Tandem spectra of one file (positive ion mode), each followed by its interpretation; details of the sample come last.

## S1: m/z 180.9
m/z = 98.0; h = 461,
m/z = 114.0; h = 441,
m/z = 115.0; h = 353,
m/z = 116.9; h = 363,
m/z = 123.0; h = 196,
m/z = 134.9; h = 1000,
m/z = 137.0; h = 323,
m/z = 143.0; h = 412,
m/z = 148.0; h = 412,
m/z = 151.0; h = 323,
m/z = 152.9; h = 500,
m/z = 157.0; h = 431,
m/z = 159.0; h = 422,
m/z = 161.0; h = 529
Likely inorganic or metal-containing ion. (p = 0.65). Elutes at 5.0 min.

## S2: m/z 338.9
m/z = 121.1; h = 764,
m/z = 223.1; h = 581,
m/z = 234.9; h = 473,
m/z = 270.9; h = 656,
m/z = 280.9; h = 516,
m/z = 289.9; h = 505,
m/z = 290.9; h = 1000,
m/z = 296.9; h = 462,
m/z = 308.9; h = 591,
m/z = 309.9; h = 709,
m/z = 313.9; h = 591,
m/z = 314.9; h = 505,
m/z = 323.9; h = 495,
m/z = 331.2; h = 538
Likely inorganic or metal-containing ion. (p = 0.65). Elutes at 2.0 min.

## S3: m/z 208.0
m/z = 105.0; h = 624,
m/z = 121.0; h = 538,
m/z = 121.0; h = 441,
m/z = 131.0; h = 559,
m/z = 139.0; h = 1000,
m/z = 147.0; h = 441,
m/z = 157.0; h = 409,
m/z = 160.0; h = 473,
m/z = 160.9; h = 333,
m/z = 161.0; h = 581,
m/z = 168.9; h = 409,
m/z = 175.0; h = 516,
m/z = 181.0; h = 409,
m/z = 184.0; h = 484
Likely inorganic or metal-containing ion. (p = 0.65). Elutes at 4.0 min.

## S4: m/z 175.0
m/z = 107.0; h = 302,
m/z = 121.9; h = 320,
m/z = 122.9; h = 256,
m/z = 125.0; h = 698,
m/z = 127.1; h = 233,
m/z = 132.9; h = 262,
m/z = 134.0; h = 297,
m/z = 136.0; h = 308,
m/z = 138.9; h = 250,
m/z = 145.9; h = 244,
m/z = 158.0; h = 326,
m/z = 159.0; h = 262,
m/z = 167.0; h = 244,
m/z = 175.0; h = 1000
Likely inorganic or metal-containing ion. (p = 0.65). Elutes at 4.8 min.

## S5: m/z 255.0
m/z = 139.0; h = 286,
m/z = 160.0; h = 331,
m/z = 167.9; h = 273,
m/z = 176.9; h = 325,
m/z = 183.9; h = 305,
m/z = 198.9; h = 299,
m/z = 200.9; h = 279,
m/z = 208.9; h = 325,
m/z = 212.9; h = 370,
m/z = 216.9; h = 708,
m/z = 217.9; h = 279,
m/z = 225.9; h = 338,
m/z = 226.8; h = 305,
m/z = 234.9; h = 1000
Likely inorganic or metal-containing ion. (p = 0.65). Elutes at 4.3 min.

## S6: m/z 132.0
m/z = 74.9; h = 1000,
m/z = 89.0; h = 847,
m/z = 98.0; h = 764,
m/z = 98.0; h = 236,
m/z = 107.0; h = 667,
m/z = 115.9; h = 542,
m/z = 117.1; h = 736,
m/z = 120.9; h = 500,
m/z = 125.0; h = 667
Likely inorganic or metal-containing ion. (p = 0.65). Elutes at 1.6 min.

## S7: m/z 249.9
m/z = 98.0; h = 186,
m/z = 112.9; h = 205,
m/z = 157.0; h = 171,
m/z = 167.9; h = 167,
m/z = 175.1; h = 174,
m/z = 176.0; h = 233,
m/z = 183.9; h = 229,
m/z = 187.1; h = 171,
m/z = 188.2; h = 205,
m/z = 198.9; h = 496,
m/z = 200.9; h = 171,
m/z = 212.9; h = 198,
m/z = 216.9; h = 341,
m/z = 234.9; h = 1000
Likely inorganic or metal-containing ion. (p = 0.65). Elutes at 1.8 min.

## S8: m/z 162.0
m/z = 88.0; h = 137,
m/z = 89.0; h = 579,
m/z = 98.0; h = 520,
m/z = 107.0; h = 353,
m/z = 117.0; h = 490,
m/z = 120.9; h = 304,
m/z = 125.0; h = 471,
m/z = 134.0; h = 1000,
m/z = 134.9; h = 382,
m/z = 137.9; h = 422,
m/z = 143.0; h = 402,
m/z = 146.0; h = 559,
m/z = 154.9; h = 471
Likely inorganic or metal-containing ion. (p = 0.65). Elutes at 2.4 min.

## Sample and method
Study organism: Bryozoan and Tunicates
Mass spectrometer: maXis
Preparation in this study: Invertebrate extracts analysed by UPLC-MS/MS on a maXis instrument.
Study design: Extracts of bryozoan and tunicate invertebrates from a reef were profiled by UPLC-MS/MS for molecular networking.
Sample: method: UPLC-MS/MS, maXis; material: invertebrate extract (bryozoan or tunicate)
Study: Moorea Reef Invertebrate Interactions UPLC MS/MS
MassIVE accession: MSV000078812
